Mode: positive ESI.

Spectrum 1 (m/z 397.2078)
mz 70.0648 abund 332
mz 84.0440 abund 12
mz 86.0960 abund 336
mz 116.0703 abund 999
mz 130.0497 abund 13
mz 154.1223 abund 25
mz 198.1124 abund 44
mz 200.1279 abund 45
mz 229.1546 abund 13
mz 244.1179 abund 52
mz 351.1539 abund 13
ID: Likely formula C18H28N4O6 ([M+H]+, ion C18H29N4O6+). Class: Polypeptides. Estimated probability 0.86. It comes off at 230 s.
Chance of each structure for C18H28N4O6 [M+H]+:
CC(C)CC(NC(=O)CNC(=O)C1CCC(=O)N1)C(=O)N1CCCC1C(=O)O (in silico) 14%
CCC(C)C(NC(=O)CNC(=O)C1CCC(=O)N1)C(=O)N1CCCC1C(=O)O (in silico) 6%
other 80%
Peaks:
70.0648 = C4H8N+
86.0960 = C5H12N+
116.0703 = C5H10NO2+
198.1124 = C10H16NO3+ (C8H13N3O3 lost)
200.1279 = C10H18NO3+ (C8H11N3O3 lost)
244.1179 = C11H18NO5+ (C7H11N3O lost)

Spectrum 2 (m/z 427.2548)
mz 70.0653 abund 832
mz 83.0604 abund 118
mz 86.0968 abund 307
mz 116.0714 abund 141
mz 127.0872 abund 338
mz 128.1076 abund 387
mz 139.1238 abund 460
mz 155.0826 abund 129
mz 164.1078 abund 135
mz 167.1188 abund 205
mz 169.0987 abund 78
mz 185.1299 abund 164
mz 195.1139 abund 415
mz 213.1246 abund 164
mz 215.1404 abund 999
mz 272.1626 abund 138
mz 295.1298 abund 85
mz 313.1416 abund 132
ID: Likely formula C20H34N4O6 ([M+H]+, ion C20H35N4O6+). Class: Polypeptides. Estimated probability 0.86. It comes off at 231 s.
Chance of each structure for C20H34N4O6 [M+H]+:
CC(=O)NC(CC(C)C)C(=O)NCC(=O)N1CCCC1C(=O)NC(C(=O)O)C(C)C (in silico) 12%
other 88%
Peaks:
70.0653 = C4H8N+
83.0604 = C4H7N2+
86.0968 = C5H12N+
116.0714 = C5H10NO2+
127.0872 = C6H11N2O+
128.1076 = C7H14NO+
215.1404 = C13H17N3+•
313.1416 = C17H19N3O3+•

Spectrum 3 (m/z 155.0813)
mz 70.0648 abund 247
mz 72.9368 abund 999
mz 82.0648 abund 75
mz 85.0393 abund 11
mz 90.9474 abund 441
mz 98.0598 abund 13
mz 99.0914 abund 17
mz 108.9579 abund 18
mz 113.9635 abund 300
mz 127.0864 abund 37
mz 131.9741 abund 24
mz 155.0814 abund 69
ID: Tentative composition C7H11N2O2+. Much of the strong signal is not assigned to this ion. It comes off at 232 s.

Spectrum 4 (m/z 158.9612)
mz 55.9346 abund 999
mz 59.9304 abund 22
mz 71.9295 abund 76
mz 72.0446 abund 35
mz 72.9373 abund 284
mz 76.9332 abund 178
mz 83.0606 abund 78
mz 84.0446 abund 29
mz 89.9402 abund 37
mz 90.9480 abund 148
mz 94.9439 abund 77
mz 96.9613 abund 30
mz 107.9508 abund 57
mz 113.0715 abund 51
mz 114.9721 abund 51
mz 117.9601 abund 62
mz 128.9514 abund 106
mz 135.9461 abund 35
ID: Likely inorganic or metal-containing ion. Estimated probability 0.80. It comes off at 232 s.

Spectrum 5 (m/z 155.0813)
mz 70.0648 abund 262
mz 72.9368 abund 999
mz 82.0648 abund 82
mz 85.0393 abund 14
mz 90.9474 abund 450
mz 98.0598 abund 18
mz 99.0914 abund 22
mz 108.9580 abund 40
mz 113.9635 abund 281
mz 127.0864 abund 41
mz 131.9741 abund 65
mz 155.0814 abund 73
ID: Tentative composition C7H11N2O2+. Possibly formed in the source. Much of the strong signal is not assigned to this ion. It comes off at 238 s.

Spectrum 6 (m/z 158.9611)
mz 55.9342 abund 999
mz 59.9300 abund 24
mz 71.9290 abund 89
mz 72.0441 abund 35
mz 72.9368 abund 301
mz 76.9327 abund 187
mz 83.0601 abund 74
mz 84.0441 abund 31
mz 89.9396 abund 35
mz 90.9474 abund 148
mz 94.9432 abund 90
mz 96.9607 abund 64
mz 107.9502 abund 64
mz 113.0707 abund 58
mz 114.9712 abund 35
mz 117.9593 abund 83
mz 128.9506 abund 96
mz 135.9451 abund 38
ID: Likely inorganic or metal-containing ion. Estimated probability 0.80. It comes off at 240 s.

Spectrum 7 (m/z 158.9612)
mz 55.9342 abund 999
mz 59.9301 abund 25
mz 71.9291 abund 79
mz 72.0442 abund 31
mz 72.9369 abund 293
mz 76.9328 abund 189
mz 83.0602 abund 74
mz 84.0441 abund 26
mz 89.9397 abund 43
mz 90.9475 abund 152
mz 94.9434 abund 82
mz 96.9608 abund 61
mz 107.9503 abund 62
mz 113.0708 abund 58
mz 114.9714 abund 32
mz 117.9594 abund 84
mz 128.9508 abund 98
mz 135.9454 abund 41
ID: Likely inorganic or metal-containing ion. Estimated probability 0.80. It comes off at 244 s.

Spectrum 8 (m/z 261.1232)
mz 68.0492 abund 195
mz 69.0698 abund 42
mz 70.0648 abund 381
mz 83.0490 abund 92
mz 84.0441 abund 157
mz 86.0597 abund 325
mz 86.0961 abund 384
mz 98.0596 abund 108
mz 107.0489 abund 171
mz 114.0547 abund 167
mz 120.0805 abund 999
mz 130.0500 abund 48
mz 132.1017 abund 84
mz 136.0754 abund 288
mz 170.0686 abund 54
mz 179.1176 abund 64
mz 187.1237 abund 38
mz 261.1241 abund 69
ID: Likely cyclo(tyrosyl-prolyl), O=C1NC(Cc2ccc(O)cc2)C(=O)N2CCCC12 or a close isomer (C14H16N2O3, [M+H]+). Class: Carboxylic acids and derivatives. Estimated probability 0.73. It comes off at 245 s.
Chance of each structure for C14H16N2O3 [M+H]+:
cyclo(Phe-4-Hyp), O=C1C(Cc2ccccc2)N=C(O)C2CC(O)CN12 28%
cyclo(tyrosyl-prolyl), O=C1NC(Cc2ccc(O)cc2)C(=O)N2CCCC12 25%
cyclo(-L-Phe-D-6-Hyp), O=C1C(Cc2ccccc2)N=C(O)C2(O)CCCN12 12%
other 35%
Peaks:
68.0492 = C4H6N+ (C10H11NO3 lost)
69.0698 = C5H9+ (C9H8N2O3 lost)
70.0648 = C4H8N+ (C10H9NO3 lost)
83.0490 = C5H7O+ (C9H10N2O2 lost)
84.0441 = C4H6NO+ (C10H11NO2 lost)
86.0597 = C4H8NO+ (C10H9NO2 lost)
86.0961 = C5H12N+ (C9H5NO3 lost)
98.0596 = C5H8NO+ (C9H9NO2 lost)
107.0489 = C7H7O+ (C7H10N2O2 lost)
114.0547 = C5H8NO2+ (C9H9NO lost)
120.0805 = C8H10N+ (C6H7NO3 lost)
130.0500 = C5H8NO3+ (C9H9N lost)
136.0754 = C8H10NO+ (C6H7NO2 lost)
179.1176 = C10H15N2O+ (C4H2O2 lost)
261.1241 = C14H17N2O3+ precursor

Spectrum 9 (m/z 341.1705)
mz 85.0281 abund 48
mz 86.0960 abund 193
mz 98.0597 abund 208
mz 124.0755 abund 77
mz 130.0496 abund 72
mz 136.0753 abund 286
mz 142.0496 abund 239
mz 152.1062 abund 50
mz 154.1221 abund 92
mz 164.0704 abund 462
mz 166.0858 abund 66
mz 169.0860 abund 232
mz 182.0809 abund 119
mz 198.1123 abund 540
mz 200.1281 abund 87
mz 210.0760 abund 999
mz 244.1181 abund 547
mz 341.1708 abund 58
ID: Likely formula C16H24N2O6 ([M+H]+, ion C16H25N2O6+). Class: Carboxylic acids and derivatives. Estimated probability 0.86. It comes off at 248 s.
Peaks:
85.0281 = C4H5O2+
86.0960 = C5H12N+
98.0597 = C5H8NO+
124.0755 = C7H10NO+
130.0496 = C5H8NO3+
136.0753 = C8H10NO+
142.0496 = C6H8NO3+ (C10H17NO3 lost)
152.1062 = C9H14NO+ (C7H11NO5 lost)
154.1221 = C9H16NO+ (C7H9NO5 lost)
164.0704 = C9H10NO2+ (C7H15NO4 lost)
166.0858 = C9H12NO2+ (C7H13NO4 lost)
169.0860 = C9H13O3+ (C7H12N2O3 lost)
182.0809 = C9H12NO3+ (C7H13NO3 lost)
198.1123 = C10H16NO3+ (C6H9NO3 lost)
200.1281 = C10H18NO3+ (C6H7NO3 lost)
210.0760 = C10H12NO4+ (C6H13NO2 lost)
244.1181 = C11H18NO5+ (C5H7NO lost)
341.1708 = C16H25N2O6+ precursor

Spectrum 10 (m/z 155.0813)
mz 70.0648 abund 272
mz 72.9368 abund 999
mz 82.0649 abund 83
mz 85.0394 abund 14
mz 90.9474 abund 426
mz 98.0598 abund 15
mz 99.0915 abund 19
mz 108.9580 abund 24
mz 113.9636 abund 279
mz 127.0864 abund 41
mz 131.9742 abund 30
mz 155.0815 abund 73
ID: Tentative composition C7H11N2O2+. Much of the strong signal is not assigned to this ion. It comes off at 252 s.

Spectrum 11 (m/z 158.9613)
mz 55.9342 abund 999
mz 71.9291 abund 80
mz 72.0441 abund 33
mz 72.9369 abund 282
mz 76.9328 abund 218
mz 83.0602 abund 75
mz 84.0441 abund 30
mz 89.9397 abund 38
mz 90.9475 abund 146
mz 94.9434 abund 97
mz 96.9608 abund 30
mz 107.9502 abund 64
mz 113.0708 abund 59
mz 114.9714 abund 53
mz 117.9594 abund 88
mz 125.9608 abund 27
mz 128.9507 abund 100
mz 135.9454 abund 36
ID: Likely inorganic or metal-containing ion. Estimated probability 0.80. It comes off at 257 s.

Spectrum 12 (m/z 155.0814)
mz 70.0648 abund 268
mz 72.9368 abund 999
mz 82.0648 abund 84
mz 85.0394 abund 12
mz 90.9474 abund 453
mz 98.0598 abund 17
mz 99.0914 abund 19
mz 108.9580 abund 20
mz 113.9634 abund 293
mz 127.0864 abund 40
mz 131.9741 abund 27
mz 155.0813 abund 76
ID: Tentative composition C7H11N2O2+. Much of the strong signal is not assigned to this ion. It comes off at 258 s.

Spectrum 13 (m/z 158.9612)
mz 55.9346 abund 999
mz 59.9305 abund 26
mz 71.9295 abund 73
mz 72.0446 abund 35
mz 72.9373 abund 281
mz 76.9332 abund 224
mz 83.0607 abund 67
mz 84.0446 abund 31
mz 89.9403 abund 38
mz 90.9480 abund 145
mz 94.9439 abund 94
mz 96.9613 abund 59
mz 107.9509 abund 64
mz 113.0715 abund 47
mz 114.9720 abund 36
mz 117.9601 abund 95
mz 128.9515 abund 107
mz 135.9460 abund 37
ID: Likely inorganic or metal-containing ion. Estimated probability 0.80. It comes off at 263 s.

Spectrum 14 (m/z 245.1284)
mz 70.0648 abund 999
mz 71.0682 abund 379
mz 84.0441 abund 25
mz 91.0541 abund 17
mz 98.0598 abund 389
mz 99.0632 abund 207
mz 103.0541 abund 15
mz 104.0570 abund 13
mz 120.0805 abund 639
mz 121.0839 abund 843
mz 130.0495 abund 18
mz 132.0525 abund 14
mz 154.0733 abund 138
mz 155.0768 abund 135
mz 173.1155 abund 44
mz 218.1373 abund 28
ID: Likely cyclo(L-Phe-D-Pro), O=C1NC(Cc2ccccc2)C(=O)N2CCCC12 or a close isomer (C14H16N2O2, [M+H]+). Class: Carboxylic acids and derivatives. Estimated probability 0.88. It comes off at 266 s.
Chance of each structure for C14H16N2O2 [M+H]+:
cyclo(L-Phe-D-Pro), O=C1NC(Cc2ccccc2)C(=O)N2CCCC12 88%
other 12%
Peaks:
70.0648 = C4H8N+ (C10H9NO2 lost)
98.0598 = C5H8NO+ (C9H9NO lost)
120.0805 = C8H10N+ (C6H7NO2 lost)
154.0733 = C7H10N2O2+•

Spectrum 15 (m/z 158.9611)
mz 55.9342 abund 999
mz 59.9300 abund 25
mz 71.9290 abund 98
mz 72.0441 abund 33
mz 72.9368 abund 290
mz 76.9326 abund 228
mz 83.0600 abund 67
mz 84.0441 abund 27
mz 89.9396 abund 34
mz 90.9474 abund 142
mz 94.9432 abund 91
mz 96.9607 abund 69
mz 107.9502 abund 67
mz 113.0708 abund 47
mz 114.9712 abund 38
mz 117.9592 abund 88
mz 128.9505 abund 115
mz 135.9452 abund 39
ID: Likely inorganic or metal-containing ion. Estimated probability 0.80. It comes off at 269 s.

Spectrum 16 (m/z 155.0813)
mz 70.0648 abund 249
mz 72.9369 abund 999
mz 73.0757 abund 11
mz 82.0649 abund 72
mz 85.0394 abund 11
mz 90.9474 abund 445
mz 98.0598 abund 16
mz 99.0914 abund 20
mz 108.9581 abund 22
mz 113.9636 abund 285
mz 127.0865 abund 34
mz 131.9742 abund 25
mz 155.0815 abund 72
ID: Tentative composition C7H11N2O2+. Much of the strong signal is not assigned to this ion. It comes off at 271 s.

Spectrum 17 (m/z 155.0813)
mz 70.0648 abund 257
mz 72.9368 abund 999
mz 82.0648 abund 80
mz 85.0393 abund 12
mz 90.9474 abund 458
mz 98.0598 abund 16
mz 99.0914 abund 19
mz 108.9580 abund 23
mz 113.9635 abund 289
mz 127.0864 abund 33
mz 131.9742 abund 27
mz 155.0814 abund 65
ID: Tentative composition C7H11N2O2+. Much of the strong signal is not assigned to this ion. It comes off at 276 s.

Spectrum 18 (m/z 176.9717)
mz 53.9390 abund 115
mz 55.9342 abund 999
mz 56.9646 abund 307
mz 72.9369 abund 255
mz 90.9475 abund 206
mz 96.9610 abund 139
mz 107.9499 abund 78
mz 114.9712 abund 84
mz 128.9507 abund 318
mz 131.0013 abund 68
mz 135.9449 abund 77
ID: Likely inorganic or metal-containing ion. Estimated probability 0.80. It comes off at 279 s.

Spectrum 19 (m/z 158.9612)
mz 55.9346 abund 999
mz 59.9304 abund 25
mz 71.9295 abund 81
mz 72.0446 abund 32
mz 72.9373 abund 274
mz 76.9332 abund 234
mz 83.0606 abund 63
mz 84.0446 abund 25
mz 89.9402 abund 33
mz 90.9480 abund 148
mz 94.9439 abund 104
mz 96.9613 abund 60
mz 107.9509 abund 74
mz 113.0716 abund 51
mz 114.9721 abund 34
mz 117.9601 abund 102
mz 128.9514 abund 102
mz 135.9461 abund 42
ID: Likely inorganic or metal-containing ion. Estimated probability 0.80. It comes off at 280 s.

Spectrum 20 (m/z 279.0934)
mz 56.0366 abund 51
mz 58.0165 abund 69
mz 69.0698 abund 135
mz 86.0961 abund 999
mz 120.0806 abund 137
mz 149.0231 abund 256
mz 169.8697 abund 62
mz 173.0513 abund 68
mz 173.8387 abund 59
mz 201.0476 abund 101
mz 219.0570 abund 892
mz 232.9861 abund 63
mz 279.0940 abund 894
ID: Small ions: 120.0806 C8H10N+, 86.0961 C5H12N+, 69.0698 C5H9+. Possible markers: 86.0961 (leucine or isoleucine immonium). It comes off at 284 s.

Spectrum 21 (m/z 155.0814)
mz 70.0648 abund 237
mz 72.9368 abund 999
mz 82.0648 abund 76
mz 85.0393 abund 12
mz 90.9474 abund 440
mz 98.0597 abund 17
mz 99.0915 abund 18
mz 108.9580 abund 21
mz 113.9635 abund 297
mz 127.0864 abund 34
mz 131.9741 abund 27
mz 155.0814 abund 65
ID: Tentative composition C7H11N2O2+. Much of the strong signal is not assigned to this ion. It comes off at 284 s.

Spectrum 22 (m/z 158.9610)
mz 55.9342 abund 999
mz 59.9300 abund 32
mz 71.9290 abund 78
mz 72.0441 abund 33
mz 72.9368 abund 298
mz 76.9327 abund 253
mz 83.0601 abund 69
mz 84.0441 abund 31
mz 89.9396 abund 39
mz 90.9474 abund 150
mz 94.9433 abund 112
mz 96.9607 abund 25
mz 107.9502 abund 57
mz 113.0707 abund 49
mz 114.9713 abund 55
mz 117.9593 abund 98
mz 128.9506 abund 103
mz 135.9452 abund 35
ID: Likely inorganic or metal-containing ion. Estimated probability 0.80. It comes off at 285 s.

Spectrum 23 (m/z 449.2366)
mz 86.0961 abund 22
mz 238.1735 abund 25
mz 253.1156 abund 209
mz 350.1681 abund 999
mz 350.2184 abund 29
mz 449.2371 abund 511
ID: Likely formula C20H34N4O6 ([M+Na]+, ion C20H34N4NaO6+). A better scan would help confirm this. Estimated probability 0.72. It comes off at 285 s.
Peaks:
253.1156 = C10H18N2NaO4+ (C10H16N2O2 lost)
350.1681 = C15H25N3NaO5+ (C5H9NO lost)
449.2371 = C20H34N4NaO6+ precursor

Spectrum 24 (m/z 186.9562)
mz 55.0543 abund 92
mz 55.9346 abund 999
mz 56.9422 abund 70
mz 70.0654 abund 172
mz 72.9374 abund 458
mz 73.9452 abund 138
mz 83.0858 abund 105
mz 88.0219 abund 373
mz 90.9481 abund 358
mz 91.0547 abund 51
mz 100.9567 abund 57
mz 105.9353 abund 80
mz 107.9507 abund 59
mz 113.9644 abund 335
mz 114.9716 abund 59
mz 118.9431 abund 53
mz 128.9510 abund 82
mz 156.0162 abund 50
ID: Likely inorganic or metal-containing ion. Estimated probability 0.80. It comes off at 287 s.

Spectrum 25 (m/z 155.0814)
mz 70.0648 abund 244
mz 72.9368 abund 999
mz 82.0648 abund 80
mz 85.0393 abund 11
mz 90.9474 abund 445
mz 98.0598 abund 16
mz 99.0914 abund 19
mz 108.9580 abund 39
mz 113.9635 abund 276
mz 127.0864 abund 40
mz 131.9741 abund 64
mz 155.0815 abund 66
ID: Tentative composition C7H11N2O2+. Much of the strong signal is not assigned to this ion. It comes off at 288 s.

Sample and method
Species: Amycolatopsis japonicum
Acquired on: Orbitrap ID-X
Preparation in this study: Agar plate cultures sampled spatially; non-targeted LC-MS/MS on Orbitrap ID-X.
Setting: agar plate
Study: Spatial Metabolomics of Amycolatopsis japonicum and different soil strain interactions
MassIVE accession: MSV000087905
